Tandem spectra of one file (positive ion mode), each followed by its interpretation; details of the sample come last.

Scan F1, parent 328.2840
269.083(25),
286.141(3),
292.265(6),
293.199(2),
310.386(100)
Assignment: Tentative composition C19H38NO3+. This scan alone may not settle the call. Some main peaks are unassigned, so the spectrum may be mixed. tR 4102 s. Energy setting: 35.

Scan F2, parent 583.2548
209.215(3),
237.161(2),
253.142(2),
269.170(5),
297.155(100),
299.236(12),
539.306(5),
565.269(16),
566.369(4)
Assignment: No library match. Tentative formulas, best first: C33H35N4O6+ (56% of fragment height). tR 4129 s. Energy setting: 35.

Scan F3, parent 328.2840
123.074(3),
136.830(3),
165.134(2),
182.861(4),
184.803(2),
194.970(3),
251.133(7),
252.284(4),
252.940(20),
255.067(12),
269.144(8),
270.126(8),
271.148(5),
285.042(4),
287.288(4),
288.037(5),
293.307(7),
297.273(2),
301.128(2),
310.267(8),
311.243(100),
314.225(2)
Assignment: Tentative composition C19H38NO3+. This scan alone may not settle the call. tR 4109 s. Energy setting: 35.

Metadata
Listed for the study as a whole: Petroselinum crispum, blank sample
Acquired on: LTQ-FT (Thermo Fisher Scientific)
This injection: organism: Petroselinum crispum; tissue: shoot; cultivar: Paramount; treatment: greenhouse grown
Project: LC-MS analysis of parsley
Accession: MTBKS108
